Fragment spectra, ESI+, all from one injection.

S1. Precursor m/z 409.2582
high (over 25%): [71.049 [C4H7O+]	83.049 [C5H7O+]	85.065 [C5H9O+]	93.070 [C7H9+]	95.085 [C7H11+]	99.044 [C5H7O2+]	107.085 [C8H11+]	109.065 [C7H9O+]	123.080 [C8H11O+]	125.096 [C8H13O+]	127.112 [C8H15O+]	133.101 [C10H13+]	135.080 [C9H11O+]	165.091 [C10H13O2+]	229.075	409.257 [C23H37O6+ (precursor)]]
mid (5 to 25%): [81.070 [C6H9+]	95.049 [C6H7O+]	97.065 [C6H9O+]	99.081 [C6H11O+]	105.070 [C8H9+]	109.101 [C8H13+]	111.081 [C7H11O+]	119.085 [C9H11+]	121.101 [C9H13+]	127.075 [C7H11O2+]	137.096 [C9H13O+]	145.101 [C11H13+]	147.117 [C11H15+]	149.096 [C10H13O+]	151.112 [C10H15O+]	153.091 [C9H13O2+]	155.107 [C9H15O2+]	163.111 [C11H15O+]	183.101 [C10H15O3+]	247.085]
Which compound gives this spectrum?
Likely formula C23H36O6 ([M+H]+, ion C23H37O6+). A better scan would help confirm this. Observed at 196 s.

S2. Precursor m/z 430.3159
high (over 25%): [71.049 [C4H7O+]	85.065 [C5H9O+]	93.070 [C7H9+]	95.086 [C7H11+]	99.044 [C5H7O2+]	99.080 [C6H11O+]	107.086 [C8H11+]	109.101 [C8H13+]	121.101 [C9H13+]	123.080 [C8H11O+]	125.096 [C8H13O+]	127.076 [C7H11O2+]	127.112 [C8H15O+]	147.117 [C11H15+]	151.112 [C10H15O+]	155.107 [C9H15O2+]	165.127 [C11H17O+]	209.153 [C13H21O2+]	221.154 [C14H21O2+]	295.226 [C18H31O3+]	359.259 [C23H35O3+ (loss of H9NO3)]	377.269 [C23H37O4+ (loss of 2 H2O + NH3)]	395.281 [C23H39O5+ (loss of H2O + NH3)]]
mid (5 to 25%): [59.050 [C3H7O+]	81.070 [C6H9+]	83.049 [C5H7O+]	105.070 [C8H9+]	109.065 [C7H9O+]	119.086 [C9H11+]	133.101 [C10H13+]	145.101 [C11H13+]	149.096 [C10H13O+]	163.112 [C11H15O+]	179.107 [C11H15O2+]	189.127 [C13H17O+]	277.216]
Annotation?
Likely formula C23H40O6 ([M+NH4]+, ion C23H44NO6+). A better scan would help confirm this. Observed at 198 s.

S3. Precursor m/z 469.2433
high (over 25%): [55.055 [C4H7+]	81.070 [C6H9+]	83.086 [C6H11+]	93.070 [C7H9+]	97.101 [C7H13+]	107.086 [C8H11+]	125.096 [C8H13O+]	133.101 [C10H13+]	161.096 [C11H13O+]	189.112 [C9H17O4+]	227.128 [C12H19O4+]	469.240 [C24H37O9+ (precursor)]]
mid (5 to 25%): [67.055 [C5H7+]	79.054 [C6H7+]	83.049 [C5H7O+]	91.054 [C7H7+]	95.049 [C6H7O+]	95.086 [C7H11+]	99.044 [C5H7O2+]	105.070 [C8H9+]	109.065 [C7H9O+]	109.101 [C8H13+]	111.081 [C7H11O+]	119.085 [C9H11+]	121.065 [C8H9O+]	121.101 [C9H13+]	123.080 [C8H11O+]	135.080 [C9H11O+]	137.096 [C9H13O+]	151.112 [C10H15O+]	153.091 [C9H13O2+]	165.091 [C10H13O2+]	171.102 [C9H15O3+]	179.107 [C11H15O2+]	189.091 [C12H13O2+]	225.111 [C12H17O4+]]
What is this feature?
Tentative composition C24H37O9+. Observed at 199 s.

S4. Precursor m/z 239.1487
high (over 25%): [89.060 [C4H9O2+]	105.034 [C7H5O+]	133.086 [C6H13O3+]	163.075]
mid (5 to 25%): [59.050 [C3H7O+]	73.029 [C3H5O2+]	195.123 [C8H19O5+ (loss of C2H4O)]]
low (up to 5%): [69.070	71.086	81.070	85.028	87.044	90.063	93.070	95.049	95.086 [C7H11+]	99.080	107.070	107.085	109.065	109.101	111.080	119.086	137.096	149.059	151.096	153.092	164.079	177.112	179.107	193.123	221.118	221.154	239.149 [C10H23O6+ (precursor)]]
Annotation?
[M+H]+ of C10H22O6; best candidate, uncertain: pentaethylene glycol, OCCOCCOCCOCCOCCO. Likely class: Organooxygen compounds. Observed at 203 s.
Candidates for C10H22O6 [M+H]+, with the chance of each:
pentaethylene glycol, OCCOCCOCCOCCOCCO 0.64
other 0.36

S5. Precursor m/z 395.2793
high (over 25%): [71.049 [C4H7O+]	81.070 [C6H9+]	85.065 [C5H9O+]	93.070 [C7H9+]	95.086 [C7H11+]	97.065 [C6H9O+]	99.044 [C5H7O2+]	99.080 [C6H11O+]	105.070 [C8H9+]	107.086 [C8H11+]	109.065 [C7H9O+]	109.101 [C8H13+]	119.086 [C9H11+]	121.101 [C9H13+]	123.080 [C8H11O+]	125.096 [C8H13O+]	127.112 [C8H15O+]	131.085 [C10H11+]	133.101 [C10H13+]	135.080 [C9H11O+]	145.101 [C11H13+]	147.117 [C11H15+]	149.096 [C10H13O+]	151.112 [C10H15O+]	153.091 [C9H13O2+]	155.107 [C9H15O2+]	163.112 [C11H15O+]	165.128 [C11H17O+]	171.116 [C13H15+]	173.132 [C13H17+]	189.127 [C13H17O+]	191.143 [C13H19O+]	193.159 [C13H21O+]	209.154 [C13H21O2+]	295.227 [C18H31O3+]	359.259 [C23H35O3+ (loss of 2 H2O)]]
What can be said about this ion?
Likely formula C23H38O5 ([M+H]+, ion C23H39O5+). A better scan would help confirm this. Observed at 211 s.

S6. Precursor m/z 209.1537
high (over 25%): [71.050 [C4H7O+]	81.070 [C6H9+]	84.960	87.044 [C4H7O2+]	93.070 [C7H9+]	95.086 [C7H11+]	99.044 [C5H7O2+]	99.080 [C6H11O+]	107.085 [C8H11+]	109.101 [C8H13+]	121.065 [C8H9O+ (loss of C5H12O)]	121.101 [C9H13+ (loss of C4H8O2)]	123.081 [C8H11O+ (loss of C5H10O)]	131.085 [C10H11+ (loss of C3H10O2)]	133.101 [C10H13+ (loss of C3H8O2)]	143.997	149.060	149.132 [C11H17+ (loss of C2H4O2)]	150.066	151.112 [C10H15O+ (loss of C3H6O)]	173.132 [C13H17+ (loss of 2 H2O)]	175.096	191.143 [C13H19O+ (loss of H2O)]	209.154 [C13H21O2+ (precursor)]]
mid (5 to 25%): [85.065 [C5H9O+]	95.049 [C6H7O+]	102.970	105.070 [C8H9+]	109.065 [C7H9O+]	119.086 [C9H11+ (loss of C4H10O2)]	125.096 [C8H13O+ (loss of C5H8O)]	135.080 [C9H11O+ (loss of C4H10O)]	135.117 [C10H15+ (loss of C3H6O2)]	149.096 [C10H13O+ (loss of C3H8O)]	153.091 [C9H13O2+ (loss of C4H8)]	168.077]
What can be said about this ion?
Likely formula C13H20O2 ([M+H]+, ion C13H21O2+). Observed at 213 s.
Candidates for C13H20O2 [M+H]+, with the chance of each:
CC(=O)C=CC1C(C)=CC(O)CC1(C)C 0.07
CC(=O)C=CC1C(C)=CCC(O)C1(C)C 0.03
other 0.90

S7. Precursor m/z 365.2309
high (over 25%): [365.230 [C21H33O5+ (precursor)]]
mid (5 to 25%): [57.070 [C4H9+]	67.055 [C5H7+]	69.070 [C5H9+]	71.086 [C5H11+]	81.070 [C6H9+]	85.065 [C5H9O+]	93.070 [C7H9+]	95.049 [C6H7O+]	95.085 [C7H11+]	99.044 [C5H7O2+]	99.080 [C6H11O+]	105.070 [C8H9+]	107.086 [C8H11+]	109.065 [C7H9O+]	109.101 [C8H13+]	111.080 [C7H11O+]	119.085 [C9H11+]	121.101 [C9H13+]	123.080 [C8H11O+]	125.096 [C8H13O+]	131.085 [C10H11+]	133.101 [C10H13+]	135.080 [C9H11O+]	137.096 [C9H13O+]	147.117 [C11H15+]	149.096 [C10H13O+]	151.112 [C10H15O+]	153.091 [C9H13O2+]	161.096 [C11H13O+]	165.091 [C10H13O2+]	175.112 [C12H15O+]	179.107 [C11H15O2+]	193.122 [C12H17O2+]	273.184 [C18H25O2+ (loss of C3H8O3)]	346.202]
What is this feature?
The ion is C21H33O5+. A better scan would help confirm this. Observed at 220 s.

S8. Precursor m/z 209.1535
high (over 25%): [69.070 [C5H9+]	71.049 [C4H7O+]	81.070 [C6H9+]	84.960	87.044 [C4H7O2+]	93.070 [C7H9+]	95.086 [C7H11+]	99.044 [C5H7O2+]	99.081 [C6H11O+]	107.085 [C8H11+]	108.081	109.065 [C7H9O+]	109.101 [C8H13+]	111.080 [C7H11O+ (loss of C6H10O)]	121.101 [C9H13+ (loss of C4H8O2)]	123.081 [C8H11O+ (loss of C5H10O)]	125.096 [C8H13O+ (loss of C5H8O)]	133.101 [C10H13+ (loss of C3H8O2)]	135.081 [C9H11O+ (loss of C4H10O)]	135.117 [C10H15+ (loss of C3H6O2)]	149.060	149.133 [C11H17+ (loss of C2H4O2)]	150.066	151.112 [C10H15O+ (loss of C3H6O)]	153.127 [C10H17O+ (loss of C3H4O)]	164.143	168.076	173.132 [C13H17+ (loss of 2 H2O)]	175.096	191.143 [C13H19O+ (loss of H2O)]	209.153 [C13H21O2+ (precursor)]]
mid (5 to 25%): [71.086 [C5H11+]	85.065 [C5H9O+]	119.086 [C9H11+ (loss of C4H10O2)]	131.086 [C10H11+ (loss of C3H10O2)]	143.997]
Annotation?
Likely formula C13H20O2 ([M+H]+, ion C13H21O2+). Observed at 224 s.
Candidates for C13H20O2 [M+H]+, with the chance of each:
CC(=O)C=CC12OC1(C)CCCC2(C)C 0.14
hydroxy-beta-ionone, CC(=O)C=CC1=C(C)CC(O)CC1(C)C 0.09
other 0.77

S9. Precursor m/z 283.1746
high (over 25%): [89.060 [C4H9O2+]	133.086 [C6H13O3+]]
mid (5 to 25%): [71.086 [C5H11+]	73.029 [C3H5O2+]	81.070 [C6H9+]	87.044 [C4H7O2+]	91.054 [C7H7+]	93.070 [C7H9+]	95.086 [C7H11+]	99.044 [C5H7O2+]	99.080 [C6H11O+]	107.085 [C8H11+]	109.101 [C8H13+]	121.101 [C9H13+]	177.113 [C8H17O4+]	239.149 [C10H23O6+ (loss of C2H4O)]	247.168	265.180	283.176 [C12H27O7+ (precursor)]]
low (up to 5%): [57.070	67.054 [C5H7+]	69.070	71.049	79.054	83.086	95.049	119.086	123.081	125.096	131.086	135.117	151.112	165.127 [C11H17O+]	173.117	219.174	237.185]
Identity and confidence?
Likely Hexaethylene glycol, OCCOCCOCCOCCOCCOCCO (C12H26O7, [M+H]+). Observed at 224 s.
Candidates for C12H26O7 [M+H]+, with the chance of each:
Hexaethylene glycol, OCCOCCOCCOCCOCCOCCO 0.83
other 0.17

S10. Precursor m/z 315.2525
high (over 25%): [95.086 [C7H11+]	149.060	263.200 [C17H27O2+ (loss of CH8O2)]	281.211 [C17H29O3+ (loss of CH6O)]]
mid (5 to 25%): [55.055 [C4H7+]	57.070 [C4H9+]	67.055 [C5H7+]	69.070 [C5H9+]	71.086 [C5H11+]	81.070 [C6H9+]	83.086 [C6H11+]	93.070 [C7H9+]	95.050 [C6H7O+]	97.101 [C7H13+]	99.080 [C6H11O+]	105.033 [C7H5O+]	105.070 [C8H9+]	107.085 [C8H11+]	109.101 [C8H13+]	119.085 [C9H11+]	121.101 [C9H13+]	123.117 [C9H15+]	125.096 [C8H13O+]	133.102 [C10H13+]	135.117 [C10H15+]	137.096 [C9H13O+]	139.112 [C9H15O+]	147.117 [C11H15+]	150.063	151.112 [C10H15O+]	163.112 [C11H15O+]	261.222 [C18H29O+ (loss of 3 H2O)]	278.220	279.232 [C18H31O2+ (loss of 2 H2O)]]
low (up to 5%): [79.055 [C6H7+]	181.123]
Identity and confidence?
The ion is C18H35O4+. Observed at 235 s.

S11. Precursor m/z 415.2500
high (over 25%): [89.060	119.085 [C9H11+]	133.086]
mid (5 to 25%): [69.070 [C5H9+]	73.029 [C3H5O2+]	81.070 [C6H9+]	83.086 [C6H11+]	87.044 [C4H7O2+]	93.070 [C7H9+]	95.085 [C7H11+]	97.101 [C7H13+]	99.044 [C5H7O2+]	107.085 [C8H11+]	109.101 [C8H13+]	111.080 [C7H11O+]	121.101 [C9H13+]	125.096 [C8H13O+]	177.112]
low (up to 5%): [67.055	71.086 [C5H11+]	85.065	91.054 [C7H7+]	97.065	99.080	105.070	109.065	120.089	123.080	133.065	135.081 [C9H11O+]	145.101	147.117 [C11H15+]	149.096 [C10H13O+]	153.091	209.118 [C12H17O3+]	371.228]
What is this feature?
Tentative composition C25H35O5+. A better scan would help confirm this. Observed at 237 s.

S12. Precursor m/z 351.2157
high (over 25%): [351.214 [C18H32NaO5+ (precursor)]]
mid (5 to 25%): [57.070 [C4H9+]	67.055 [C5H7+]	69.070 [C5H9+]	71.086 [C5H11+]	81.070 [C6H9+]	85.065 [C5H9O+]	87.044 [C4H7O2+]	93.070 [C7H9+]	95.049 [C6H7O+]	95.085 [C7H11+]	99.044 [C5H7O2+]	99.081 [C6H11O+]	107.086 [C8H11+]	109.065 [C7H9O+]	109.101 [C8H13+]	119.086 [C9H11+]	121.101 [C9H13+]	123.081 [C8H11O+]	125.059 [C7H9O2+]	125.096 [C8H13O+]	133.101 [C10H13+]	135.080 [C9H11O+]	137.096 [C9H13O+]	145.102 [C11H13+]	159.117 [C12H15+]	191.107 [C12H15O2+]	277.217 [C18H29O2+ (loss of H3NaO3)]	333.206]
low (up to 5%): [55.055 [C4H7+]	105.070 [C8H9+]	127.112 [C8H15O+]	135.117 [C10H15+]	147.116 [C11H15+]	181.122 [C11H17O2+]	221.117]
What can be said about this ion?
Tentative composition C18H32NaO5+. A better scan would help confirm this. Observed at 238 s.

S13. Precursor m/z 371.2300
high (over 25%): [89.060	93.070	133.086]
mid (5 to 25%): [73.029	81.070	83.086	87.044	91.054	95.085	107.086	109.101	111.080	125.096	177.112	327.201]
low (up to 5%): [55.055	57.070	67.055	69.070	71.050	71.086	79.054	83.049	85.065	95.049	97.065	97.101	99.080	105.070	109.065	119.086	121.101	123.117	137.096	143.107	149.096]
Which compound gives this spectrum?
Low-mass fragments fit 109.101 C8H13+, 107.086 C8H11+, 95.085 C7H11+, 93.070 C7H9+, 91.054 C7H7+, 89.060 C4H9O2+, 87.044 C4H7O2+, 83.086 C6H11+, 81.070 C6H9+, 73.029 C3H5O2+. Often a marker: 89.060 (polyethylene glycol unit); isomers are possible. Observed at 240 s.

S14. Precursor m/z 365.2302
high (over 25%): [193.122 [C12H17O2+]	365.230 [C21H33O5+ (precursor)]]
mid (5 to 25%): [57.070 [C4H9+]	67.055 [C5H7+]	69.070 [C5H9+]	71.049 [C4H7O+]	71.086 [C5H11+]	81.070 [C6H9+]	93.070 [C7H9+]	95.049 [C6H7O+]	95.085 [C7H11+]	97.101 [C7H13+]	99.044 [C5H7O2+]	99.081 [C6H11O+]	105.070 [C8H9+]	107.086 [C8H11+]	109.065 [C7H9O+]	109.101 [C8H13+]	111.080 [C7H11O+]	121.101 [C9H13+]	123.081 [C8H11O+]	125.096 [C8H13O+]	133.101 [C10H13+]	135.080 [C9H11O+]	137.096 [C9H13O+]	139.112 [C9H15O+]	145.102 [C11H13+]	149.059 [C9H9O2+]	151.112 [C10H15O+]	165.091 [C10H13O2+]	225.109	237.110	239.126	249.109	249.146	291.194 [C18H27O3+ (loss of C3H6O2)]]
What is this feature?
The ion is C21H33O5+. A better scan would help confirm this. Observed at 240 s.

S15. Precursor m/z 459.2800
high (over 25%): [89.060 [C4H9O2+]	133.086 [C6H13O3+]]
mid (5 to 25%): [73.029 [C3H5O2+]	81.070 [C6H9+]	87.044 [C4H7O2+]	93.070 [C7H9+]	95.086 [C7H11+]	107.085 [C8H11+]	109.101 [C8H13+]	119.085 [C9H11+]	121.101 [C9H13+]	123.081 [C8H11O+]	125.096 [C8H13O+]	135.081 [C9H11O+]	145.101 [C11H13+]	147.117 [C11H15+]	177.113 [C8H17O4+]	447.350]
low (up to 5%): [55.055 [C4H7+]	59.050	67.055	71.049 [C4H7O+]	83.049	83.086	85.065 [C5H9O+]	97.065 [C6H9O+]	99.044 [C5H7O2+]	99.080 [C6H11O+]	105.070	109.065 [C7H9O+]	111.081	125.060	127.112 [C8H15O+]	131.085	149.096	163.112 [C11H15O+]]
Annotation?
[M+H]+ of C20H42O11; best candidate, uncertain: decaethylene glycol, OCCOCCOCCOCCOCCOCCOCCOCCOCCOCCO. Likely class: Organooxygen compounds. Observed at 241 s.
Candidates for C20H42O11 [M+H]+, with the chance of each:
decaethylene glycol, OCCOCCOCCOCCOCCOCCOCCOCCOCCOCCO 0.60
other 0.40

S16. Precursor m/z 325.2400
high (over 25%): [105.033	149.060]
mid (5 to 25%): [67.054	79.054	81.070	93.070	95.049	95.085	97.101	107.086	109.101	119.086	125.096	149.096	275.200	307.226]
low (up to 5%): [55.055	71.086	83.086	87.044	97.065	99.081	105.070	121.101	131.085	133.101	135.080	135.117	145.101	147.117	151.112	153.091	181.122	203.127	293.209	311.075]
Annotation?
Low-mass fragments fit 119.086 C9H11+, 109.101 C8H13+, 107.086 C8H11+, 97.101 C7H13+, 95.085 C7H11+, 93.070 C7H9+, 81.070 C6H9+, 79.054 C6H7+, 67.054 C5H7+. Observed at 242 s.

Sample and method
Source given for the study: environmental samples
MS platform: Q Exactive
Preparation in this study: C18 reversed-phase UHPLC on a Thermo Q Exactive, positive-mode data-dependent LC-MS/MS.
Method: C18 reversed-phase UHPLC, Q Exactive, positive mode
Dataset: EMP 500 Metabolomics
